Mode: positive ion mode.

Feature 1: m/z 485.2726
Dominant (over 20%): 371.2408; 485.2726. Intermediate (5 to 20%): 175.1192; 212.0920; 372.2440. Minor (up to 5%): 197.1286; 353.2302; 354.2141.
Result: Tentative composition C21H37N6O7+. Retention time: 123 s.
Peaks:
175.1192: C6H15N4O2+
212.0920: C10H14NO4+
371.2408: C16H31N6O4+
485.2726: C21H37N6O7+ precursor

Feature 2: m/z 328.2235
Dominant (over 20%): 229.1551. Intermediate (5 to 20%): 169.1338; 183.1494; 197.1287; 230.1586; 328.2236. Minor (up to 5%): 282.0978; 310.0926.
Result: Tentatively Diprotin B, CC(C)CC(NC(=O)C1CCCN1C(=O)C(N)C(C)C)C(=O)O or a related isomer (C16H29N3O4, [M+H]+). Retention time: 123 s.
Ranked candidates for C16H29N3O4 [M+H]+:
Diprotin B, CC(C)CC(NC(=O)C1CCCN1C(=O)C(N)C(C)C)C(=O)O, p=0.40
CCC(C)C(NC(=O)C1CCCN1C(=O)C(N)C(C)C)C(=O)O, p=0.31
other, p=0.29
Peaks:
169.1338: C9H17N2O+
183.1494: C10H19N2O+
197.1287: C10H17N2O2+
229.1551: C11H21N2O3+ loss of C5H9NO
328.2236: C16H30N3O4+ precursor

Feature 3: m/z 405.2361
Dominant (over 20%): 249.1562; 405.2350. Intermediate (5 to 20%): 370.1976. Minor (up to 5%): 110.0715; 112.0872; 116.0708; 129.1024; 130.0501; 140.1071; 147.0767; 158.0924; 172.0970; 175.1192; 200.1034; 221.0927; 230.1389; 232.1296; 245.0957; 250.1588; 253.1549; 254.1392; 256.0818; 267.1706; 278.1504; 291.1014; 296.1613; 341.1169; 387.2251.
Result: C17H33N4O7+; most likely C17H32N4O7 as [M+H]+. No structure assigned. Retention time: 123 s.
Peaks:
110.0715: C5H8N3+
112.0872: C5H10N3+
130.0501: C5H8NO3+
140.1071: C8H14NO+
158.0924: C6H12N3O2+
172.0970: C8H14NO3+
175.1192: C6H15N4O2+
200.1034: C8H14N3O3+
221.0927: C11H13N2O3+
230.1389: C11H20NO4+
232.1296: C9H18N3O4+
249.1562: C9H21N4O4+
253.1549: C13H21N2O3+
254.1392: C13H20NO4+
278.1504: C14H20N3O3+
296.1613: C14H22N3O4+
370.1976: C17H28N3O6+ loss of H2O + NH3
387.2251: C17H31N4O6+ loss of H2O
405.2350: C17H33N4O7+ precursor

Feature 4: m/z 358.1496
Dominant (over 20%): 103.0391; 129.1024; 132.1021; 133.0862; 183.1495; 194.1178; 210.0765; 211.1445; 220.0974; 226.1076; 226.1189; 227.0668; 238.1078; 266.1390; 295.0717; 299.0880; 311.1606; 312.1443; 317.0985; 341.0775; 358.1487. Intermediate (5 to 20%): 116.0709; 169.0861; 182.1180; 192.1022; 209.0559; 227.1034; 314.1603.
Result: Composition C16H24NO8+; not identified further. This scan alone may not settle the call. Retention time: 124 s.
Peaks:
103.0391: C4H7O3+
116.0709: C5H10NO2+
132.1021: C6H14NO2+
133.0862: C6H13O3+
169.0861: C9H13O3+
182.1180: C10H16NO2+
192.1022: C11H14NO2+
194.1178: C11H16NO2+
210.0765: C10H12NO4+
220.0974: C12H14NO3+
226.1076: C11H16NO4+
238.1078: C12H16NO4+
266.1390: C14H20NO4+ loss of C2H4O4
312.1443: C15H22NO6+ loss of CH2O2
314.1603: C15H24NO6+ loss of CO2
358.1487: C16H24NO8+ precursor

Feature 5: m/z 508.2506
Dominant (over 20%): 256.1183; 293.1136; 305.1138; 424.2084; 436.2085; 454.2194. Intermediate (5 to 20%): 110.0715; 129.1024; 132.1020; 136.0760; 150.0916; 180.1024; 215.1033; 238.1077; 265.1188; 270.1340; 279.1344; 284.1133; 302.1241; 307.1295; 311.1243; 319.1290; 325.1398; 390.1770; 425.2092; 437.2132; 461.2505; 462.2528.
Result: Neutral losses: 3 H2O to 454.2194. Low-mass fragments fit 150.0916 C9H12NO+, 136.0760 C8H10NO+, 132.1020 C6H14NO2+, 110.0715 C5H8N3+. Formula: undetermined. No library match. Retention time: 124 s.

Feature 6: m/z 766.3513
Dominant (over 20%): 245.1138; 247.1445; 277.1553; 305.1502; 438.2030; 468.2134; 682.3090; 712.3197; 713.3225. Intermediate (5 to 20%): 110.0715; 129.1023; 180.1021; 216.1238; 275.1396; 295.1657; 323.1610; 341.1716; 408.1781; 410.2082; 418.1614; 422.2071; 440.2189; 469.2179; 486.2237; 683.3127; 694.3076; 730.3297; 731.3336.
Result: Neutral losses: 2 H2O to 730.3297, 3 H2O to 712.3197. Low-mass fragments fit 110.0715 C5H8N3+. Formula: undetermined. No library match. Retention time: 124 s.

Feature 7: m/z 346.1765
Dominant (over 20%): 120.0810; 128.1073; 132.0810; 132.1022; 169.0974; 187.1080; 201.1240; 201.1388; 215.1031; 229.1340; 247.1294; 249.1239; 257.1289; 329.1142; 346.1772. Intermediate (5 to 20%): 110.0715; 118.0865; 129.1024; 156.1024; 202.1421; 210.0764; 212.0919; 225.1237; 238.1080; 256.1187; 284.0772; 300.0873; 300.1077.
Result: Tentative composition C18H24N3O4+. This ion alone may not settle the call. Retention time: 126 s.
Peaks:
110.0715: C5H8N3+
118.0865: C5H12NO2+
120.0810: C8H10N+
128.1073: C7H14NO+
132.0810: C9H10N+
132.1022: C6H14NO2+
156.1024: C8H14NO2+
169.0974: C8H13N2O2+
187.1080: C8H15N2O3+
201.1240: C9H17N2O3+
201.1388: C13H17N2+
210.0764: C10H12NO4+
212.0919: C10H14NO4+
215.1031: C9H15N2O4+
225.1237: C11H17N2O3+
229.1340: C14H17N2O+
238.1080: C12H16NO4+
249.1239: C13H17N2O3+ loss of C5H7NO
257.1289: C15H17N2O2+ loss of C3H7NO2
346.1772: C18H24N3O4+ precursor

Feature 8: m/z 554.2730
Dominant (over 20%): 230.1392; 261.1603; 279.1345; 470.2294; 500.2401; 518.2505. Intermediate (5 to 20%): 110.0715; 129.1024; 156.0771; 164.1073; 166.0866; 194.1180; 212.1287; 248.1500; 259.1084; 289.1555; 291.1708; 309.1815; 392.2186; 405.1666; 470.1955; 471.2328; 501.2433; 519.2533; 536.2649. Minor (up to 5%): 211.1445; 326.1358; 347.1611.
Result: Neutral losses: 3 H2O to 500.2401. Low-mass fragments fit 166.0866 C9H12NO2+, 164.1073 C10H14NO+, 156.0771 C6H10N3O2+, 110.0715 C5H8N3+. Tentative formulas, best first: C26H40N3O10+ (96% of fragment height). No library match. Retention time: 127 s.

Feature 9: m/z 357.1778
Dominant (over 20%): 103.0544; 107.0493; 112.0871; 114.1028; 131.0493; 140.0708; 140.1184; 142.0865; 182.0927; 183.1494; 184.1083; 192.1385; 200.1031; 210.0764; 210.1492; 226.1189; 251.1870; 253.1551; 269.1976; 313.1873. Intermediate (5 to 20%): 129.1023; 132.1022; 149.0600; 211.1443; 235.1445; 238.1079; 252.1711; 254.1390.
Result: C15H25N4O6+; most likely C15H24N4O6 as [M+H]+. No structure assigned. This scan alone may not settle the call. Retention time: 127 s.
Peaks:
103.0544: C8H7+
107.0493: C7H7O+
112.0871: C5H10N3+
114.1028: C5H12N3+
131.0493: C9H7O+
132.1022: C6H14NO2+
140.0708: C7H10NO2+
140.1184: C7H14N3+
142.0865: C7H12NO2+
149.0600: C9H9O2+
182.0927: C8H12N3O2+
183.1494: C10H19N2O+
184.1083: C8H14N3O2+
192.1385: C12H18NO+
200.1031: C8H14N3O3+
210.0764: C10H12NO4+
210.1492: C12H20NO2+
211.1443: C11H19N2O2+
226.1189: C10H16N3O3+
235.1445: C13H19N2O2+
238.1079: C12H16NO4+
251.1870: C13H23N4O+
252.1711: C13H22N3O2+
253.1551: C13H21N2O3+
254.1390: C13H20NO4+
269.1976: C13H25N4O2+ loss of C2O4
313.1873: C14H25N4O4+ loss of CO2

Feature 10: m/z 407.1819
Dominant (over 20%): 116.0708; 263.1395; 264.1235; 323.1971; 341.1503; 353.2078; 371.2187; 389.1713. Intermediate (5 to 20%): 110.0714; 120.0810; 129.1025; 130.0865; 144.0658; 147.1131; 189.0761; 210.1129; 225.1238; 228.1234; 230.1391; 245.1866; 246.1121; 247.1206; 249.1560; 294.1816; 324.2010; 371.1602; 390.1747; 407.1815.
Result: Tentative composition C20H27N2O7+. Retention time: 127 s.
Peaks:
116.0708: C5H10NO2+
120.0810: C8H10N+
130.0865: C6H12NO2+
144.0658: C6H10NO3+
147.1131: C6H15N2O2+
189.0761: C8H13O5+
210.1129: C11H16NO3+
225.1238: C11H17N2O3+
228.1234: C11H18NO4+
230.1391: C11H20NO4+
246.1121: C14H16NO3+
263.1395: C14H19N2O3+
264.1235: C14H18NO4+
323.1971: C17H27N2O4+ loss of C3O3
341.1503: C19H21N2O4+ loss of CH6O3
371.1602: C20H23N2O5+ loss of 2 H2O
389.1713: C20H25N2O6+ loss of H2O
407.1815: C20H27N2O7+ precursor

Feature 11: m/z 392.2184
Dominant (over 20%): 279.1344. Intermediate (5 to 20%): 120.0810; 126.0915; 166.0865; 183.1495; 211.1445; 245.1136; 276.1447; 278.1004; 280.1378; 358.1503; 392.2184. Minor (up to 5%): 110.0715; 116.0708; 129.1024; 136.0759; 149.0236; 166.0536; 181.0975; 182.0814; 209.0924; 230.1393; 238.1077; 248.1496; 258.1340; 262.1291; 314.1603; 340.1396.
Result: Tentatively Ile-Pro-Tyr, CCC(C)C(N)C(=O)N1CCCC1C(=O)NC(Cc1ccc(O)cc1)C(=O)O or a related isomer (C20H29N3O5, [M+H]+). Retention time: 128 s.
Ranked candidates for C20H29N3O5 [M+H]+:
Ile-Pro-Tyr, CCC(C)C(N)C(=O)N1CCCC1C(=O)NC(Cc1ccc(O)cc1)C(=O)O, p=0.15
Leu-Pro-Tyr, CC(C)CC(N)C(=O)N1CCCC1C(=O)NC(Cc1ccc(O)cc1)C(=O)O, p=0.11
other, p=0.74
Peaks:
116.0708: C5H10NO2+
120.0810: C8H10N+
126.0915: C7H12NO+
166.0865: C9H12NO2+
183.1495: C10H19N2O+
209.0924: C10H13N2O3+
211.1445: C11H19N2O2+
230.1393: C11H20NO4+
238.1077: C12H16NO4+
245.1136: C10H17N2O5+
258.1340: C12H20NO5+
279.1344: C14H19N2O4+
392.2184: C20H30N3O5+ precursor

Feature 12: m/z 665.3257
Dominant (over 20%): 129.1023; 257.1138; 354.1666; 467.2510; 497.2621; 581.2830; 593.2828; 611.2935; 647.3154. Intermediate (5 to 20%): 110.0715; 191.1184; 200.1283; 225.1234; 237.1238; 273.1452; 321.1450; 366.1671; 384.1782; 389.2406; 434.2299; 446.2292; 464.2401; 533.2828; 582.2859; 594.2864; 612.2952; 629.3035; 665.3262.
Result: Tentative composition C29H45N8O10+. This scan alone may not settle the call. Retention time: 129 s.
Peaks:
110.0715: C5H8N3+
191.1184: C11H15N2O+
200.1283: C10H18NO3+
225.1234: C11H17N2O3+
237.1238: C12H17N2O3+
434.2299: C22H32N3O6+
446.2292: C23H32N3O6+
464.2401: C23H34N3O7+
611.2935: C29H39N8O7+ loss of 3 H2O
629.3035: C29H41N8O8+ loss of 2 H2O
647.3154: C29H43N8O9+ loss of H2O
665.3262: C29H45N8O10+ precursor

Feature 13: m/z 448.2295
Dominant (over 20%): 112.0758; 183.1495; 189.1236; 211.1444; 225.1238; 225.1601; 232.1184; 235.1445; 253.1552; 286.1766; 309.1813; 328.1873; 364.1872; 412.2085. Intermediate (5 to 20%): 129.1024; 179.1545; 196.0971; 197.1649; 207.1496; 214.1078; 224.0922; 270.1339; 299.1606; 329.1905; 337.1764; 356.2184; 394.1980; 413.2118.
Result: C19H34N3O9+; most likely C19H33N3O9 as [M+H]+. No structure assigned. Retention time: 130 s.
Peaks:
112.0758: C6H10NO+
179.1545: C11H19N2+
183.1495: C10H19N2O+
189.1236: C8H17N2O3+
196.0971: C10H14NO3+
197.1649: C11H21N2O+
207.1496: C12H19N2O+
211.1444: C11H19N2O2+
214.1078: C10H16NO4+
224.0922: C11H14NO4+
225.1238: C11H17N2O3+
225.1601: C12H21N2O2+
232.1184: C10H18NO5+
235.1445: C13H19N2O2+
253.1552: C13H21N2O3+
270.1339: C13H20NO5+
286.1766: C13H24N3O4+
299.1606: C14H23N2O5+
309.1813: C16H25N2O4+
328.1873: C15H26N3O5+
337.1764: C17H25N2O5+
356.2184: C17H30N3O5+ loss of C2H4O4
364.1872: C18H26N3O5+ loss of CH8O4
394.1980: C19H28N3O6+ loss of 3 H2O
412.2085: C19H30N3O7+ loss of 2 H2O

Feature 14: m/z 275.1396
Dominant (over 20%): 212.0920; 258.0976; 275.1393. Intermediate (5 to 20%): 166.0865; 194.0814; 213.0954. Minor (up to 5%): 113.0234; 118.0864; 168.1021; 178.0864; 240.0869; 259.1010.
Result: Tentative composition C15H19N2O3+. This scan alone may not settle the call. Much of the strong signal is not assigned to this ion. Retention time: 131 s.

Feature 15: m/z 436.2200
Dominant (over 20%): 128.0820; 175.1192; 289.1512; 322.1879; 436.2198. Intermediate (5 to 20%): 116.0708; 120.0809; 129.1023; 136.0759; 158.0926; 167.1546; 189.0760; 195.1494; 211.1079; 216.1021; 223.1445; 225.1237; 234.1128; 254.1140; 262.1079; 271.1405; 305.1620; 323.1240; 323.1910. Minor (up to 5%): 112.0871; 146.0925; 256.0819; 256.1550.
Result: C20H30N5O6+; most likely C20H29N5O6 as [M+H]+. No structure assigned. Retention time: 131 s.
Peaks:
112.0871: C5H10N3+
116.0708: C5H10NO2+
120.0809: C8H10N+
128.0820: C5H10N3O+
136.0759: C8H10NO+
146.0925: C5H12N3O2+
158.0926: C6H12N3O2+
167.1546: C10H19N2+
175.1192: C6H15N4O2+
189.0760: C8H13O5+
195.1494: C11H19N2O+
211.1079: C10H15N2O3+
216.1021: C13H14NO2+
223.1445: C12H19N2O2+
225.1237: C11H17N2O3+
234.1128: C13H16NO3+
254.1140: C11H16N3O4+
256.0819: C11H14NO6+
262.1079: C14H16NO4+
271.1405: C11H19N4O4+
289.1512: C11H21N4O5+
305.1620: C15H21N4O3+
322.1879: C15H24N5O3+
323.1240: C15H19N2O6+
436.2198: C20H30N5O6+ precursor

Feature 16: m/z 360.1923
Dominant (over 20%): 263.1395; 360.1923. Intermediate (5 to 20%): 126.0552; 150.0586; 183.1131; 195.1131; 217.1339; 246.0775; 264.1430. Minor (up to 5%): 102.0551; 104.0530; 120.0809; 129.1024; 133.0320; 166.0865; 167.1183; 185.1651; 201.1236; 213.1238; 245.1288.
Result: Tentatively Pro-Pro-Phe, O=C(O)C(Cc1ccccc1)NC(=O)C1CCCN1C(=O)C1CCCN1 or a related isomer (C19H25N3O4, [M+H]+). Class: Polypeptides. Retention time: 132 s.
Ranked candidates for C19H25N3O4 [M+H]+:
Pro-Pro-Phe, O=C(O)C(Cc1ccccc1)NC(=O)C1CCCN1C(=O)C1CCCN1, p=0.54
Pro-Phe-Pro, O=C(NC(Cc1ccccc1)C(=O)N1CCCC1C(=O)O)C1CCCN1, p=0.07
Phe-Pro-Pro, NC(Cc1ccccc1)C(=O)N1CCCC1C(=O)N1CCCC1C(=O)O, p=0.03
other, p=0.36
Peaks:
126.0552: C6H8NO2+
183.1131: C9H15N2O2+
195.1131: C10H15N2O2+
217.1339: C13H17N2O+
263.1395: C14H19N2O3+ loss of C5H7NO
360.1923: C19H26N3O4+ precursor

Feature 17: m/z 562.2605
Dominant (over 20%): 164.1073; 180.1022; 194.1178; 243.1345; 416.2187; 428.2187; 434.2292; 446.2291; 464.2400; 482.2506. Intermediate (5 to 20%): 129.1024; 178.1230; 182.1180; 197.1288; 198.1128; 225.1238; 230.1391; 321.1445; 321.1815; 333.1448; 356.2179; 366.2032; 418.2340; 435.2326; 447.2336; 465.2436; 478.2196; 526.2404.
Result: Neutral losses: 2 H2O to 526.2404. Tentative formulas, best first: C24H40N3O12+ (100% of fragment height). The first would be C24H39N3O12 as [M+H]+. If C24H40N3O12+: fragments: 526.2404 C24H36N3O10+, 482.2506 C23H36N3O8+, 478.2196 C23H32N3O8+, 464.2400 C23H34N3O7+, 446.2291 C23H32N3O6+, 434.2292 C22H32N3O6+, 428.2187 C23H30N3O5+, 418.2340 C22H32N3O5+, 416.2187 C22H30N3O5+, 366.2032 C18H28N3O5+, 356.2179 C17H30N3O5+, 321.1815 C17H25N2O4+, 321.1445 C16H21N2O5+, 243.1345 C11H19N2O4+, 230.1391 C11H20NO4+, 225.1238 C11H17N2O3+, 198.1128 C10H16NO3+, 197.1288 C10H17N2O2+, 194.1178 C11H16NO2+, 182.1180 C10H16NO2+, 180.1022 C10H14NO2+, 178.1230 C11H16NO+, 164.1073 C10H14NO+. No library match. Retention time: 132 s.

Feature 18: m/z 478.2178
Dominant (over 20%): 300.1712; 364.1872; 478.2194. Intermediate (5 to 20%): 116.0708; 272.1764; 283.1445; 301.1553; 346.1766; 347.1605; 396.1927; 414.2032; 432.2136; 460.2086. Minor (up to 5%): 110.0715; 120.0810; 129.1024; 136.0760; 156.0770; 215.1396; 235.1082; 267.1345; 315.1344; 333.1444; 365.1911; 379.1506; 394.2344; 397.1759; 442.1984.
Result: C23H32N3O8+; most likely C23H31N3O8 as [M+H]+. No structure assigned. Retention time: 134 s.
Peaks:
110.0715: C5H8N3+
116.0708: C5H10NO2+
120.0810: C8H10N+
136.0760: C8H10NO+
156.0770: C6H10N3O2+
215.1396: C10H19N2O3+
235.1082: C12H15N2O3+
267.1345: C13H19N2O4+
272.1764: C16H22N3O+
283.1445: C17H19N2O2+
300.1712: C17H22N3O2+
301.1553: C17H21N2O3+
315.1344: C17H19N2O4+
333.1444: C17H21N2O5+
346.1766: C18H24N3O4+
347.1605: C18H23N2O5+
364.1872: C18H26N3O5+
379.1506: C18H23N2O7+ loss of C5H9NO
394.2344: C20H32N3O5+ loss of C3O3
396.1927: C22H26N3O4+ loss of CH6O4
397.1759: C22H25N2O5+ loss of CH7NO3
414.2032: C22H28N3O5+ loss of CH2O2 + H2O
432.2136: C22H30N3O6+ loss of CH2O2
442.1984: C23H28N3O6+ loss of 2 H2O
460.2086: C23H30N3O7+ loss of H2O
478.2194: C23H32N3O8+ precursor

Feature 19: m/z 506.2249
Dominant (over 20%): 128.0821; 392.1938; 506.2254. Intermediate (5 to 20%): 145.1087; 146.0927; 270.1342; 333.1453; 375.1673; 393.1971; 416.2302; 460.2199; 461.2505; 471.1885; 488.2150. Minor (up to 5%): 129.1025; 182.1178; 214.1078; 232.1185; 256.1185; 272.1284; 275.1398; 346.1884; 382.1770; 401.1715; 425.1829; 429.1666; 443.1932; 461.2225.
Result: Probably not a sample metabolite as such: calcium adduct ion, CaC17H39N4O9Na+. Retention time: 134 s.

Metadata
Sample origin: Bradyrhizobium sp. CF659
Acquired on: Q Exactive
Run details: strain: Bradyrhizobium sp. CF659; material: culture supernatant; method: C18 reverse phase, positive mode, Q Exactive; extract: methanol-water (1:1); medium: R2A
Title: Populus trees 153 microbial isolates
Tags: Populus tree, Plant-microbiome
Accession: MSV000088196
